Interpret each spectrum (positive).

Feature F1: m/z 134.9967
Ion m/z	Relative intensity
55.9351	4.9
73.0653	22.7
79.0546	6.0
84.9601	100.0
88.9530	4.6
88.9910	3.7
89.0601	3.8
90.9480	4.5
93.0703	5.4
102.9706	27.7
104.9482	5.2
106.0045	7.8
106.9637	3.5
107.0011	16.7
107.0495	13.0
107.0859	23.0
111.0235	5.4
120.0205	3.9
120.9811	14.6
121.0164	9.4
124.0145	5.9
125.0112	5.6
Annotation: Reads as metal adduct ion. Confidence 0.83. Retention 9.9 min.

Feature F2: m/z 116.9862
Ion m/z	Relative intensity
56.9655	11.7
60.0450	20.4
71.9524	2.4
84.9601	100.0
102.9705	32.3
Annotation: Reads as inorganic or metal-containing ion. Confidence 0.80. Retention 9.9 min.

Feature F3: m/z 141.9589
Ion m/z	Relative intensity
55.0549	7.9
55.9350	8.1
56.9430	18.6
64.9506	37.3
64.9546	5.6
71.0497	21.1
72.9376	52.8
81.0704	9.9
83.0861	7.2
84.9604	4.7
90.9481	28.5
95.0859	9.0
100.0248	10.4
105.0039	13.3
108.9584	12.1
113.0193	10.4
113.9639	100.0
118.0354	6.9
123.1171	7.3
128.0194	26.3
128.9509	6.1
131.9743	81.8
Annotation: Likely iron adduct ion: FeC3H4NO2+. This scan alone may not settle the call. Confidence 0.91. Retention 9.8 min.

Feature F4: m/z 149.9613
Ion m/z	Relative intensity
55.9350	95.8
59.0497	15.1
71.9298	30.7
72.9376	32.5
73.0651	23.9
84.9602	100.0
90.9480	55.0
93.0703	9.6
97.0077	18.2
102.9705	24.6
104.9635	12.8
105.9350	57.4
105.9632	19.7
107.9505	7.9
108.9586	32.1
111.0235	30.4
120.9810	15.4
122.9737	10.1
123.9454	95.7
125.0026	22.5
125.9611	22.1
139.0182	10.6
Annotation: Reads as inorganic or metal-containing ion. Confidence 0.80. Retention 9.9 min.

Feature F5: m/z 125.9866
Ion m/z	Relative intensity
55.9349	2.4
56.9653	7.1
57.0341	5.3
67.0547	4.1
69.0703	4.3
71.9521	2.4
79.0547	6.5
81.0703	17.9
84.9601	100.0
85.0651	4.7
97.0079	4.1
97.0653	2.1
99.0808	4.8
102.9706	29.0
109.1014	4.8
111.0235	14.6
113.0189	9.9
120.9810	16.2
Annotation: Reads as inorganic or metal-containing ion. Confidence 0.80. Retention 9.8 min.

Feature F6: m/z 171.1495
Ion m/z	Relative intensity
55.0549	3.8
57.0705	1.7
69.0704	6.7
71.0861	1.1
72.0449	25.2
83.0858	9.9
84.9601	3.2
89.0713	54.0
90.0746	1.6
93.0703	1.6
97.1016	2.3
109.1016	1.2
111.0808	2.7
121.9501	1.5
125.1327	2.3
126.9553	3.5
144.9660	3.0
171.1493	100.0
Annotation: [M+H]+ of C9H18N2O; best candidate, uncertain: 3-Cyclohexyl-1,1-dimethylurea, CN(C)C(=O)NC1CCCCC1. Confidence 0.62. Retention 9.9 min.
Candidates for C9H18N2O [M+H]+, with the chance of each: 3-Cyclohexyl-1,1-dimethylurea, CN(C)C(=O)NC1CCCCC1: 0.62; not listed: 0.38
Peaks: 171.1493 C9H19N2O+ precursor; 111.0808 C7H11O+ loss of C2H8N2; 97.1016 C7H13+ loss of C2H6N2O; 89.0713 C3H9N2O+ loss of C6H10; 83.0858 C6H11+ loss of C3H8N2O; 72.0449 C3H6NO+ loss of C6H13N; 69.0704 C5H9+ loss of C4H10N2O; 55.0549 C4H7+ loss of C5H12N2O

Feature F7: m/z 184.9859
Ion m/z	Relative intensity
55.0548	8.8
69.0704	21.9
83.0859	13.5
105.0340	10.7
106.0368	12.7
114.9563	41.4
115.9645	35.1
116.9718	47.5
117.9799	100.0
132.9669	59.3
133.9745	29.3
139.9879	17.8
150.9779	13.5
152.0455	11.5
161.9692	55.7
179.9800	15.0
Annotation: Reads as inorganic or metal-containing ion. Confidence 0.80. Retention 9.9 min.

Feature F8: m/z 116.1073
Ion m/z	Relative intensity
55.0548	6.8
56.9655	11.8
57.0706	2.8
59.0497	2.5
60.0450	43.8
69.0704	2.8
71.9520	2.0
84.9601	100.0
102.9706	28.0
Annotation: Ion formula probably C6H14NO+. Some main peaks are unassigned, so the spectrum may be mixed. Retention 9.9 min.

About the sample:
Species: Pavona decussata
Instrument: ThermoTM Q-ExactiveTM mass spectrometer
Preparation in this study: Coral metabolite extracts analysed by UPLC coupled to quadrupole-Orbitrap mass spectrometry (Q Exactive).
Material: coral
Data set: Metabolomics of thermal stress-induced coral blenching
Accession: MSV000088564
